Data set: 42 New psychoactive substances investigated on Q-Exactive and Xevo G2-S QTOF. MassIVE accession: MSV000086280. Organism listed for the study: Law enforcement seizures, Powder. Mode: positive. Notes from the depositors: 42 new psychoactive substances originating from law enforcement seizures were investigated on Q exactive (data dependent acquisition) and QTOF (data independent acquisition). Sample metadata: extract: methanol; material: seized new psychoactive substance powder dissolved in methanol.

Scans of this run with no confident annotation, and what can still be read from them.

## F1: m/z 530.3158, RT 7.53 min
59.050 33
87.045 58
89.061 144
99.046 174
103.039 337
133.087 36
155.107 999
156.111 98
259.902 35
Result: Fragments: 155.107 C9H15O2+, 103.039 C4H7O3+, 99.046 C5H7O2+, 89.061 C4H9O2+, 87.045 C4H7O2+. Ion C23H48NO12+, likely [M+NH4]+ of C23H44O12; structure open. (p = 0.82)

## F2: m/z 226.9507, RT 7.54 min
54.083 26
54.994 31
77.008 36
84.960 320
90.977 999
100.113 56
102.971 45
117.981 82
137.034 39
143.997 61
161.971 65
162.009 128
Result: Reads as inorganic or metal-containing ion. (p = 0.80)

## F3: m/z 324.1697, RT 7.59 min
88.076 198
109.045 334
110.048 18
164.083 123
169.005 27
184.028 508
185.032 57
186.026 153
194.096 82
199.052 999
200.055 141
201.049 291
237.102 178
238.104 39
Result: Ion C19H22N3O2+, likely [M+H]+ of C19H21N3O2; structure open. This scan alone may not settle the call. (p = 0.76)

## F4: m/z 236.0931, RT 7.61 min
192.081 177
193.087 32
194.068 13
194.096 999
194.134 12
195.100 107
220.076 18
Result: Candidate ion formulas, none certain: C12H14NO4+ (score 0.55, explains 76%). If right, neutral C12H13NO4, [M+H]+.

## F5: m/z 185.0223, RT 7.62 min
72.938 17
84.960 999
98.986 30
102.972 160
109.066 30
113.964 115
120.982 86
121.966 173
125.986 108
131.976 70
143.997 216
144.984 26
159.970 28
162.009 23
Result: Reads as inorganic or metal-containing ion. (p = 0.80)

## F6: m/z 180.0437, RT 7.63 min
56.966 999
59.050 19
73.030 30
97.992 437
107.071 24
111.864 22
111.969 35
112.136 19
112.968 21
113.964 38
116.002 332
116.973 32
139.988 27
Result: Probably not a sample metabolite as such: calcium adduct ion, CaC6H10N3O+. (p = 0.90)

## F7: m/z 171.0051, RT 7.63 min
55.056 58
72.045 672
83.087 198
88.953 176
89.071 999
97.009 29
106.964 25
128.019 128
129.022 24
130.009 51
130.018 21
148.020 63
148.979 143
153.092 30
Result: No annotation.

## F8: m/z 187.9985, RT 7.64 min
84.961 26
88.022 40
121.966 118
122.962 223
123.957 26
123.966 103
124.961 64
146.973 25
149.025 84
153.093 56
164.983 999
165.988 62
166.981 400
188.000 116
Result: Reads as inorganic or metal-containing ion. (p = 0.80)

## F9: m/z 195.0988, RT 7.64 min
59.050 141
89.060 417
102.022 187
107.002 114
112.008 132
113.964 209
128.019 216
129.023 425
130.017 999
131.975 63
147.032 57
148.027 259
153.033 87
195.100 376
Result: Best ion formula, uncertain: C9H16NaO3+. This ion alone may not settle the call.

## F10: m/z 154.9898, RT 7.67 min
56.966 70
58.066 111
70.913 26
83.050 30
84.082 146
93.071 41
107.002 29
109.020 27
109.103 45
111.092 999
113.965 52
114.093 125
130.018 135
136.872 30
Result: No confident match or formula.

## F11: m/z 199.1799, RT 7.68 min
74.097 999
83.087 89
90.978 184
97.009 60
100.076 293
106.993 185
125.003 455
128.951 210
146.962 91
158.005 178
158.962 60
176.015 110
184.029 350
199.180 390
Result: Main product ions: 100.076 C5H10NO+, 83.087 C6H11+, 74.097 C4H12N+. Ion C11H23N2O+, likely [M+H]+ of C11H22N2O; structure open.

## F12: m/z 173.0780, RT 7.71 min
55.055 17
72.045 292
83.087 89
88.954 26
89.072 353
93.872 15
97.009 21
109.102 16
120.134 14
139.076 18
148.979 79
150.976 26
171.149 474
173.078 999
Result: Composition C6H14NaO4+; not identified further. This ion alone may not settle the call. Much of the strong signal is not assigned to this ion.

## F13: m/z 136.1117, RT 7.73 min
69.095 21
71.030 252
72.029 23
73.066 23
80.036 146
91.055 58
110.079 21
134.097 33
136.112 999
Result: Precursor loses C2H7N to 91.055. Composition C9H14N+; not identified further.

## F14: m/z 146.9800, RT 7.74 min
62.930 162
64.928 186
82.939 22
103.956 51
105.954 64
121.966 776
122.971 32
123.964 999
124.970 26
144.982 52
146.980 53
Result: Reads as inorganic or metal-containing ion. (p = 0.80)

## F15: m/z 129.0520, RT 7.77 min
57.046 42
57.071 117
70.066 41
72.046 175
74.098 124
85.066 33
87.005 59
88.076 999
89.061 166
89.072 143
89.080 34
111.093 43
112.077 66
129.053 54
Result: Small ions: 89.061 C4H9O2+, 57.071 C4H9+. Often a marker: 89.061 (polyethylene glycol unit); isomers are possible.

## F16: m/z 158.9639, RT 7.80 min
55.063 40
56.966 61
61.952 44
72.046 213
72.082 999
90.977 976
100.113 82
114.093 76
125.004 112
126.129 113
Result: Not annotated.

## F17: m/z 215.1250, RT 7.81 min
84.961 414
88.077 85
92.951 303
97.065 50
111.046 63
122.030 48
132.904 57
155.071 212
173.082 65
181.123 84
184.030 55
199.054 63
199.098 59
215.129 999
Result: No confident match or formula.

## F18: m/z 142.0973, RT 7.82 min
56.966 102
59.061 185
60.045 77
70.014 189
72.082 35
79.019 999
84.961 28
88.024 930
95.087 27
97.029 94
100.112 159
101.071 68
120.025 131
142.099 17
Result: Ion C6H12N3O+, likely [M+H]+ of C6H11N3O; structure open. Much of the strong signal is not assigned to this ion.

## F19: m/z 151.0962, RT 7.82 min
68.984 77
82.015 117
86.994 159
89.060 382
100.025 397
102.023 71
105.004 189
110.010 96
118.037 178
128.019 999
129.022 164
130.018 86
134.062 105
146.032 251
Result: Composition C6H15O4+; not identified further. Much of the strong signal is not assigned to this ion.

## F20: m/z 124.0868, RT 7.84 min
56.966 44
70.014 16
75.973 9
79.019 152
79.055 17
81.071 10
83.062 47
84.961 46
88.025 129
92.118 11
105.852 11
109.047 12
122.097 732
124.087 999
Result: Best ion formula, uncertain: C6H10N3+.

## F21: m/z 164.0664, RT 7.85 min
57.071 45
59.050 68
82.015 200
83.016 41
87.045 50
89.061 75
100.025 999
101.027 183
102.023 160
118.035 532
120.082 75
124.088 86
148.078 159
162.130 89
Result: Probably not a sample metabolite as such: magnesium adduct ion, MgC6H10N3O+. (p = 0.87)

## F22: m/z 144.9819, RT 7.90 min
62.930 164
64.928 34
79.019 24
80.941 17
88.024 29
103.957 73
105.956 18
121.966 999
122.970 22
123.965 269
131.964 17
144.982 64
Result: Reads as inorganic or metal-containing ion. (p = 0.80)

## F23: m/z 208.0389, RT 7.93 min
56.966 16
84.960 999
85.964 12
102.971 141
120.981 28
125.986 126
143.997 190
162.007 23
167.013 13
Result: Probably not a sample metabolite as such: calcium adduct ion, CaC7H10N3O2+. (p = 0.80)

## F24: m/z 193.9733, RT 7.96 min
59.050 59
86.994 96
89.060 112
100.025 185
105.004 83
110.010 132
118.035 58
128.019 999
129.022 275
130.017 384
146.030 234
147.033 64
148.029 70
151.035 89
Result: Not annotated.

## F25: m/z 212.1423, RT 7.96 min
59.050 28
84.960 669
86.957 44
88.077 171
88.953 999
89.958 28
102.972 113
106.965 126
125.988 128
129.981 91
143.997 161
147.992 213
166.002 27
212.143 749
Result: Best ion formula, uncertain: C13H19NNa+. This ion alone may not settle the call. Much of the strong signal is not assigned to this ion.

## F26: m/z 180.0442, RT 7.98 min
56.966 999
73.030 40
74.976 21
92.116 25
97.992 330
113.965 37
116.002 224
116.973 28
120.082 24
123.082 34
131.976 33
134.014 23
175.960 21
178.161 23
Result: Probably not a sample metabolite as such: calcium adduct ion, CaC6H10N3O+. (p = 0.94)

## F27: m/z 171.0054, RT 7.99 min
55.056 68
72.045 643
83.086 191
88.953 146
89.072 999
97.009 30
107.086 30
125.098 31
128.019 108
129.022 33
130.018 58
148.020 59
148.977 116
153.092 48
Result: Not annotated.

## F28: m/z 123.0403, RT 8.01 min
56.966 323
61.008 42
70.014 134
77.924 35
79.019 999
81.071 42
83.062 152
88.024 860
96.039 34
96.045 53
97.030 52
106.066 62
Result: Unassigned.

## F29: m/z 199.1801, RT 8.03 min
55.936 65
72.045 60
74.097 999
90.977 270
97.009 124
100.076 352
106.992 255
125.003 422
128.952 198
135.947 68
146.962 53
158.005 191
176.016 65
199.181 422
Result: Ion C11H23N2O+, likely [M+H]+ of C11H22N2O; structure open.
